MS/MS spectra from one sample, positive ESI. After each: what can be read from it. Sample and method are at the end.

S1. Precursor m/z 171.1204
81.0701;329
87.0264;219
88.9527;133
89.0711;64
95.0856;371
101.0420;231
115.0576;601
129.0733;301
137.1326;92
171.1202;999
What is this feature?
Ion C10H19S+, likely [M+H]+ of C10H18S; structure open. Confidence 0.75. tR 3.1 min.
Annotated peaks: 81.0701: C6H9+ loss of C4H10S; 87.0264: C4H7S+ loss of C6H12; 95.0856: C7H11+ loss of C3H8S; 101.0420: C5H9S+ loss of C5H10; 115.0576: C6H11S+ loss of C4H8; 129.0733: C7H13S+ loss of C3H6; 137.1326: C10H17+ loss of H2S; 171.1202: C10H19S+ (precursor)

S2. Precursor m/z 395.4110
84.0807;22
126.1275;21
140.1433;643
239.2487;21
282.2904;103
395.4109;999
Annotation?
[M+H]+ of C24H50N4, probably HALS: 61260-55-7, CC1(C)CC(NCCCCCCNC2CC(C)(C)NC(C)(C)C2)CC(C)(C)N1. Confidence 0.74. tR 3.4 min.
Annotated peaks: 140.1433: C9H18N+ (piece *C1CC(C)(C)NC(C)(C)C1); 282.2904: C17H36N3+; 395.4109: C24H51N4+ (precursor)
Chance of each structure for C24H50N4 [M+H]+: HALS: 61260-55-7, CC1(C)CC(NCCCCCCNC2CC(C)(C)NC(C)(C)C2)CC(C)(C)N1: 74%; CC1NC(C)(C)CC(NCCCCCCNC2CC(C)(C)NC(C)C2C)C1C: 5%; not listed: 21%

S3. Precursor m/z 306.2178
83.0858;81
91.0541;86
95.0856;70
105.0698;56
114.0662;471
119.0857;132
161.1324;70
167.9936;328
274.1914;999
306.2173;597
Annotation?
Precursor loses CH4O to 274.1914. Fragments with one fitting formula: 161.1324 C12H17+, 119.0857 C9H11+, 105.0698 C8H9+, 95.0856 C7H11+, 91.0541 C7H7+, 83.0858 C6H11+. tR 3.7 min.

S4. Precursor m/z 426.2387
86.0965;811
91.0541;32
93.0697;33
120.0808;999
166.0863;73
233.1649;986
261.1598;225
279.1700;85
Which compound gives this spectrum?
Tentatively Leu-Phe-Phe, CC(C)CC(N)C(=O)NC(Cc1ccccc1)C(=O)NC(Cc1ccccc1)C(=O)O or a related isomer (C24H31N3O4, [M+H]+). Likely class: Polypeptides. Confidence 0.53. tR 3.5 min.
Annotated peaks: 86.0965: C5H12N+; 120.0808: C8H10N+; 166.0863: C9H12NO2+; 233.1649: C14H21N2O+; 261.1598: C15H21N2O2+; 279.1700: C15H23N2O3+
Chance of each structure for C24H31N3O4 [M+H]+: Phe-Leu-Phe, CC(C)CC(NC(=O)C(N)Cc1ccccc1)C(=O)NC(Cc1ccccc1)C(=O)O: 25%; Leu-Phe-Phe, CC(C)CC(N)C(=O)NC(Cc1ccccc1)C(=O)NC(Cc1ccccc1)C(=O)O: 14%; Phe-Phe-Leu, CC(C)CC(NC(=O)C(Cc1ccccc1)NC(=O)C(N)Cc1ccccc1)C(=O)O: 4%; Phe-Ile-Phe, CCC(C)C(NC(=O)C(N)Cc1ccccc1)C(=O)NC(Cc1ccccc1)C(=O)O: 3%; not listed: 54%

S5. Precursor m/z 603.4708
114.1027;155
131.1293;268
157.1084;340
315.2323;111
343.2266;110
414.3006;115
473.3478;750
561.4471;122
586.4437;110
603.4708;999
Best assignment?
Precursor loses NH3 to 586.4437. Fragments with one fitting formula: 131.1293 C5H15N4+. tR 3.5 min.

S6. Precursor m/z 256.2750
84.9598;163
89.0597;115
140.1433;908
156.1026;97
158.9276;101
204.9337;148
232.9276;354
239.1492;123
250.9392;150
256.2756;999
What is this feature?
Fragments with one fitting formula: 140.1433 C9H18N+. tR 3.5 min.

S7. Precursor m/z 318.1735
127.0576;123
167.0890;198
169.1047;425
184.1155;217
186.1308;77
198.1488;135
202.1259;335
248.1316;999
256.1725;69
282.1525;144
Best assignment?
Ion C15H28NO4S+, likely [M+H]+ of C15H27NO4S; structure open. Likely class: Carboxylic acids and derivatives. Confidence 0.87. tR 3.2 min.
Annotated peaks: 127.0576: C7H11S+; 167.0890: C10H15S+; 169.1047: C10H17S+; 184.1155: C10H18NS+; 186.1308: C10H20NS+; 198.1488: C11H20NO2+; 202.1259: C10H20NOS+; 248.1316: C11H22NO3S+ loss of C4H6O; 256.1725: C14H26NOS+ loss of CH2O3; 282.1525: C15H24NO2S+ loss of 2 H2O

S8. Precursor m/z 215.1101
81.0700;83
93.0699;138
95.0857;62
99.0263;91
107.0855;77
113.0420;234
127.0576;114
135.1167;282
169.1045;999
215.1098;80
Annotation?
Ion C11H19O2S+, likely [M+H]+ of C11H18O2S; structure open. Confidence 0.79. tR 2.8 min.
Annotated peaks: 81.0700: C6H9+; 93.0699: C7H9+; 95.0857: C7H11+; 99.0263: C5H7S+; 107.0855: C8H11+; 113.0420: C6H9S+; 127.0576: C7H11S+ loss of C4H8O2; 135.1167: C10H15+ loss of CH4O2S; 169.1045: C10H17S+ loss of CH2O2; 215.1098: C11H19O2S+ (precursor)

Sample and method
Organism or sample type: Tunicata
Instrument: 6545 Q-TOF LC/MS
Preparation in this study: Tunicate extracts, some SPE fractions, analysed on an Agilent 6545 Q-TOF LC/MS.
Material: tunicate
Method: Agilent 6545 Q-TOF LC/MS
Project: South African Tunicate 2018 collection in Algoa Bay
